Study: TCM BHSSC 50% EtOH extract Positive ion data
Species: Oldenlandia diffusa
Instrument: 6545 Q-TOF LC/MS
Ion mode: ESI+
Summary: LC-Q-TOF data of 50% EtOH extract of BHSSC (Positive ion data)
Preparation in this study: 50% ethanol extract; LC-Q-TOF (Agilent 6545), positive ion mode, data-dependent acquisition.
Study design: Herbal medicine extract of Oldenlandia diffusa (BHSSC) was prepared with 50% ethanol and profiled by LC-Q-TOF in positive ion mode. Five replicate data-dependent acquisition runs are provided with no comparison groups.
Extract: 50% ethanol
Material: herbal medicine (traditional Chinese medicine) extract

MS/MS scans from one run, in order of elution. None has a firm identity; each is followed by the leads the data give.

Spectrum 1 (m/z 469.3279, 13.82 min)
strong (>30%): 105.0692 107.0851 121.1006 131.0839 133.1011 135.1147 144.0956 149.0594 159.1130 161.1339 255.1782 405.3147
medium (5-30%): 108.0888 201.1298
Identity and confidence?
Small ions: 107.0851 C8H11+. No formula scored well. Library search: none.

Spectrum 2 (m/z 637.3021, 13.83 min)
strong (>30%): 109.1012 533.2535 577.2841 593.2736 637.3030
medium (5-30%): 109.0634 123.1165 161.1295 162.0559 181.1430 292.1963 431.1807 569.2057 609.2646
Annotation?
Small ions: 123.1165 C9H15+, 109.1012 C8H13+. No formula scored well. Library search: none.

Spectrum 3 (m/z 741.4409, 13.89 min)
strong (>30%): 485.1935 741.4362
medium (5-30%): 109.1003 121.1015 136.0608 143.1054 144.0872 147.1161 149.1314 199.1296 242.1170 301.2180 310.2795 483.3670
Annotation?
Small ions: 147.1161 C11H15+. No formula scored well. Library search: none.

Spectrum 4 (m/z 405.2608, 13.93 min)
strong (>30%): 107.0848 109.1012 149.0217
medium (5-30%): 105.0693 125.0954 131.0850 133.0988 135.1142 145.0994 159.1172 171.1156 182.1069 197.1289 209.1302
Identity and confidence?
Small ions: 159.1172 C12H15+, 131.0850 C10H11+, 109.1012 C8H13+, 105.0693 C8H9+. No formula scored well. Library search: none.

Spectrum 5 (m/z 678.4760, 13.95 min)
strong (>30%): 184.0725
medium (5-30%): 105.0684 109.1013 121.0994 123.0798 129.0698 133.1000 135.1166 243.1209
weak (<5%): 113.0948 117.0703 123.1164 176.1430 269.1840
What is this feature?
Small ions: 135.1166 C10H15+, 129.0698 C10H9+, 109.1013 C8H13+. No formula scored well. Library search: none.

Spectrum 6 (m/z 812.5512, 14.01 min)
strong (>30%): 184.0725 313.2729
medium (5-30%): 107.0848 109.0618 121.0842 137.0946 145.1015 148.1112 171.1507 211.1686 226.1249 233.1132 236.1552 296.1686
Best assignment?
Small ions: 145.1015 C11H13+, 121.0842 C5H13O3+. No formula scored well. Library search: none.

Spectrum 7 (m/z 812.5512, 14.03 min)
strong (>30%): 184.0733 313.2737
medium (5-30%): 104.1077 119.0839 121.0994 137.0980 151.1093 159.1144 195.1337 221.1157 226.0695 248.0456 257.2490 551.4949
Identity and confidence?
Small ions: 104.1077 C5H14NO+. No formula scored well. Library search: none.

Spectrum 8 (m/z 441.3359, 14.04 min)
strong (>30%): 105.0698 [C8H9+] 107.0851 [C8H11+] 109.0996 [C8H13+] 119.0845 [C9H11+] 121.1002 123.1166 [C9H15+] 147.1165 [C11H15+] 149.1317 [C11H17+] 159.1156 [C12H15+]
medium (5-30%): 133.1008 135.1152 [C10H15+] 145.1007 [C11H13+] 157.1002 [C12H13+] 173.1326 [C13H17+]
What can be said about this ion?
Best ion formula, uncertain: C29H45O3+. (p = 0.84)
